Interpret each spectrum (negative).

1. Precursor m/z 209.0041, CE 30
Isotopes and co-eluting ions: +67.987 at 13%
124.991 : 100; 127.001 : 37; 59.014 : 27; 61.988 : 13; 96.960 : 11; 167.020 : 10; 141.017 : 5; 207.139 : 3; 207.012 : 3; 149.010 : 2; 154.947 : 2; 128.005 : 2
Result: Probably not a sample metabolite as such: salt cluster ion, C5H7O6Na2-. RT = 117 s

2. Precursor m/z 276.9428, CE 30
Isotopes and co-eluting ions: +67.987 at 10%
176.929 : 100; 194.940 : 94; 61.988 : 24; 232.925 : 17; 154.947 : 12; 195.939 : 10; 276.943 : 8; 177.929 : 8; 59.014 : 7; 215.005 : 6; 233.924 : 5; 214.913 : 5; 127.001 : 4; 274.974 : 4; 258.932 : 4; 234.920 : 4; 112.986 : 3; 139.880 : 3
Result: Likely inorganic or metal-containing ion. RT = 117 s

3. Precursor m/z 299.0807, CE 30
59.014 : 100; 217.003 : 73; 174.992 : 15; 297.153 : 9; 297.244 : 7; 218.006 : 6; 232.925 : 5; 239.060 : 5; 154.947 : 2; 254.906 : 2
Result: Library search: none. Tentative formulas, best first: C10H19O8S- 0.85. If C10H19O8S-: fragments: 239.060 C8H15O6S-, 217.003 C4H9O8S-, 174.992 C2H7O7S-, 59.014 C2H3O2-. The spectrum may be mixed. RT = 119 s

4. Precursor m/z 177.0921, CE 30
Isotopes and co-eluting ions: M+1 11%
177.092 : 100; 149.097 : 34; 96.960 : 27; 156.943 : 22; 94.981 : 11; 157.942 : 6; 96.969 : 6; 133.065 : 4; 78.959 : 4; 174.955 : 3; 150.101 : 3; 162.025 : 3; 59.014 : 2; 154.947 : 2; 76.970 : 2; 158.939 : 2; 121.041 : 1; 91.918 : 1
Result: Likely formula C11H14O2 ([M-H]-, ion C11H13O2-). RT = 120 s

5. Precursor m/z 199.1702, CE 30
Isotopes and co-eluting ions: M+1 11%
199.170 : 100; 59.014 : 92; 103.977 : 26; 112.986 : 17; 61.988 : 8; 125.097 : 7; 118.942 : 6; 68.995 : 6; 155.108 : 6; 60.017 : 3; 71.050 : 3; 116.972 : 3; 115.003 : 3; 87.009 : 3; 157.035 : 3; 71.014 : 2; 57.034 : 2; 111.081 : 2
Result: Likely formula C12H24O2 ([M-H]-, ion C12H23O2-). RT = 121 s

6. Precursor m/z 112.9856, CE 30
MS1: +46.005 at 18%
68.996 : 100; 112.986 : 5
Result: [M-H]- of C2HF3O2, probably Trifluoroacetic acid, O=C(O)C(F)(F)F. A better scan would help confirm this. RT = 121 s.
Candidates for C2HF3O2 [M-H]-, with the chance of each: Trifluoroacetic acid, O=C(O)C(F)(F)F, p=77%; other, p=23%

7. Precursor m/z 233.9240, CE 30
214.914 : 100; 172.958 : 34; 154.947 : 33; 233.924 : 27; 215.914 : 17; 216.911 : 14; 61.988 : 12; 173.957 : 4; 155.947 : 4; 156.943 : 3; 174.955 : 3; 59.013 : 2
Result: Likely inorganic or metal-containing ion. The spectrum may be mixed. RT = 121 s

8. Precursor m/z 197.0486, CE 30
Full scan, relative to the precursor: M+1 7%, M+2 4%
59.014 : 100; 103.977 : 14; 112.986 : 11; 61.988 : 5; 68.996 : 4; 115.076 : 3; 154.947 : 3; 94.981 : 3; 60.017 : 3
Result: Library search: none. Tentative formulas, best first: C6H13O5S- 0.71. If right, neutral C6H14O5S, [M-H]-. Small ions: 59.014 C2H3O2-. RT = 121 s

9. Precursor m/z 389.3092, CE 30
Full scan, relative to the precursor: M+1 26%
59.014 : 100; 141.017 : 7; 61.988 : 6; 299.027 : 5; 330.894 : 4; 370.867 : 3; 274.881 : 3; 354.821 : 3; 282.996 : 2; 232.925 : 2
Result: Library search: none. Tentative formulas, best first: C22H45O3S- 0.15. Small ions: 59.014 C2H3O2-. RT = 122 s

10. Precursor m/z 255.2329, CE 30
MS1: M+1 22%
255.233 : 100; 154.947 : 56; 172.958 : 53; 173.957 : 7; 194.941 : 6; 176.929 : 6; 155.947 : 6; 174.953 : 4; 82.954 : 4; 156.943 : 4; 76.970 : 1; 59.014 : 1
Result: The ion is C16H31O2-. Some main peaks are unassigned, so the spectrum may be mixed. RT = 122 s

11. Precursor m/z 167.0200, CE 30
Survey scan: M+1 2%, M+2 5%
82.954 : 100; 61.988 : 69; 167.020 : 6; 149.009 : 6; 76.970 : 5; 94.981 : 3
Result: Probably not a sample metabolite as such: magnesium adduct ion, MgC3H10NO3Cl-. RT = 122 s

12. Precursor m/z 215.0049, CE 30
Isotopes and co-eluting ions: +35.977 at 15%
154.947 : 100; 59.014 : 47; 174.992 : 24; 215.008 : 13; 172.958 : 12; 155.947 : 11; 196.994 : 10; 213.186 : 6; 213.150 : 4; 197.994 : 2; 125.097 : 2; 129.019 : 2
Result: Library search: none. Tentative formulas, best first: C5H11O5S2- 0.53. If right, neutral C5H12O5S2, [M-H]-. If C5H11O5S2-: assigned ions: 154.947 C2H3O4S2-, 59.014 C2H3O2-. Precursor loses C3H6 to 172.958. RT = 124 s

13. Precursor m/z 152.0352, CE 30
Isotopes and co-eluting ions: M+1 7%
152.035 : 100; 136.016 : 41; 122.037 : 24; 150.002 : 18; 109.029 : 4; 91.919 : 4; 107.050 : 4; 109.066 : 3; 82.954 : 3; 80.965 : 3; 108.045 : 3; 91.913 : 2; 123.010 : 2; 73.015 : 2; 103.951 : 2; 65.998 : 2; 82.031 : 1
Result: Main product ions: 109.029 C6H5O2-, 108.045 C6H6NO-, 65.998 C3NO-. [M-H]- of C7H7NO3; a weak lead is 4-methyl-2-nitrophenol, Cc1ccc(O)c([N+](=O)[O-])c1 or something close to it. RT = 125 s.
Candidates for C7H7NO3 [M-H]-, with the chance of each: 4-methyl-2-nitrophenol, Cc1ccc(O)c([N+](=O)[O-])c1, p=44%; 4-nitro-m-cresol, Cc1cc(O)ccc1[N+](=O)[O-], p=10%; 2-methyl-4-nitrophenol, Cc1cc([N+](=O)[O-])ccc1O, p=4%; other, p=42%

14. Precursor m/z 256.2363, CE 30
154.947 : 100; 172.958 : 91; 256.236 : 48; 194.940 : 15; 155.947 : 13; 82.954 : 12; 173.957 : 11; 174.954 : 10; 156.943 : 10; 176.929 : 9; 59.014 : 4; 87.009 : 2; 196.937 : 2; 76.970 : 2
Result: The ion is C16H31O2-. What was isolated is the M+1 isotope of that ion. RT = 126 s

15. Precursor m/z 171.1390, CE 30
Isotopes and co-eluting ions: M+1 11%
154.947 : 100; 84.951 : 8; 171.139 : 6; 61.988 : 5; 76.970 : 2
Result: Likely formula C10H20O2 ([M-H]-, ion C10H19O2-). Some main peaks are unassigned, so the spectrum may be mixed. RT = 127 s

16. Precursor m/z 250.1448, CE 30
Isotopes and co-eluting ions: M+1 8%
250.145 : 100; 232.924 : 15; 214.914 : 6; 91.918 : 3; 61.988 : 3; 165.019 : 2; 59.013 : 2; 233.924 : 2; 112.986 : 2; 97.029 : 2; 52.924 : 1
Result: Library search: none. No formula scored well. Small ions: 97.029 C5H5O2-, 59.013 C2H3O2-. RT = 128 s

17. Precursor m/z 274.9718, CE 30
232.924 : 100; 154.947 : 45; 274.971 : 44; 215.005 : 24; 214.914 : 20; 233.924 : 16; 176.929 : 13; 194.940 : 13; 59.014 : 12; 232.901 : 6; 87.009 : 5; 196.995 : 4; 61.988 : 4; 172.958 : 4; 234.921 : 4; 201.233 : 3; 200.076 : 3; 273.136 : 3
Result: Likely inorganic or metal-containing ion. RT = 128 s

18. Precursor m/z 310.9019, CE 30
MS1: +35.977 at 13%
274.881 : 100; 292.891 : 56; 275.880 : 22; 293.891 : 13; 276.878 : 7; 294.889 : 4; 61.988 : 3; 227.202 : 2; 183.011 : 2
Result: Likely inorganic or metal-containing ion. RT = 129 s

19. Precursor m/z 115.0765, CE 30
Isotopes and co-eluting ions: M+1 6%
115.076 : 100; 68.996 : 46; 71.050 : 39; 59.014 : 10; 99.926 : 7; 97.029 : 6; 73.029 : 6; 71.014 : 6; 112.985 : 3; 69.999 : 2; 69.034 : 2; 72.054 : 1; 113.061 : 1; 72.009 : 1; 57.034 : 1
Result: Likely formula C6H12O2 ([M-H]-, ion C6H11O2-). RT = 129 s.
Candidates for C6H12O2 [M-H]-, with the chance of each: hexanoate, CCCCCC(=O)O, p=46%; 2-ethylbutyric acid, CCC(CC)C(=O)O, p=5%; 2-Methylvaleric Acid, CCCC(C)C(=O)O, p=5%; 2,3-dimethylbutyric acid, CC(C)C(C)C(=O)O, p=5%; 4-Methylvaleric acid, CC(C)CCC(=O)O, p=4%; other, p=35%

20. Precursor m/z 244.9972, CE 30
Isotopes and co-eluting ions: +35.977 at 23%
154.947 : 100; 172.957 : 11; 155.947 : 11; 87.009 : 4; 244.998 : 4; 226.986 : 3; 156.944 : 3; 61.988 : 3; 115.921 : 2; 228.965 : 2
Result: Likely inorganic or metal-containing ion. RT = 129 s

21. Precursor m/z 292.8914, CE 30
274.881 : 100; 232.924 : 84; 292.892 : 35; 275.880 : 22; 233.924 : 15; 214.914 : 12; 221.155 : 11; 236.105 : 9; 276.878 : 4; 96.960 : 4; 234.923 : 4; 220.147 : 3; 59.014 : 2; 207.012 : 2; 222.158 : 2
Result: Likely inorganic or metal-containing ion. RT = 129 s

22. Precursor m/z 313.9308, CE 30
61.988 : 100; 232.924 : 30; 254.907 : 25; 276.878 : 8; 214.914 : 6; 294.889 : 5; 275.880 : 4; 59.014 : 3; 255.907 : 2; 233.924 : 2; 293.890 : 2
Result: Likely inorganic or metal-containing ion. RT = 130 s

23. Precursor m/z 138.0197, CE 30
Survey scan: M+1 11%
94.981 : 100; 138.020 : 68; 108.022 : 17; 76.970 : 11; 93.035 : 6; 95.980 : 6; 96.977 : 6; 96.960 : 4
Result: The ion is C6H4NO3-. Some main peaks are unassigned, so the spectrum may be mixed. RT = 130 s

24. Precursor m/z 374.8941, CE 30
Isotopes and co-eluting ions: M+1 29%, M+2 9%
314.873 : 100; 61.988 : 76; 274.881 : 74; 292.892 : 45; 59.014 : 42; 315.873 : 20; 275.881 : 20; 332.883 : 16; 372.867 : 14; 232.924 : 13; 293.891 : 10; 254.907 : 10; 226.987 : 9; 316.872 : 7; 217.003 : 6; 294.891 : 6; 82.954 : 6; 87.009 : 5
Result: Likely inorganic or metal-containing ion. RT = 130 s

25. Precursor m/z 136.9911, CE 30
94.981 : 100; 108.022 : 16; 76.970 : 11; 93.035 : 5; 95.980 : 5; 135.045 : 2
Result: Likely inorganic or metal-containing ion. The spectrum may be mixed. RT = 130 s

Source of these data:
Species: Homo sapiens
MS platform: Thermo Q Exactive Orbitrap
Preparation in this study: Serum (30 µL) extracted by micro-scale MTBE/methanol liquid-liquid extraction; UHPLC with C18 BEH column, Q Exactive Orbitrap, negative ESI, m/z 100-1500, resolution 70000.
Clinical group: treatment-resistant depression
Material: blood serum
Sample: chromatography: Reversed phase; ACQUITY UPLC BEH C18 (50 x 2.1 mm, 1.7 µm); sample source: Blood serum; treatment: D
Title: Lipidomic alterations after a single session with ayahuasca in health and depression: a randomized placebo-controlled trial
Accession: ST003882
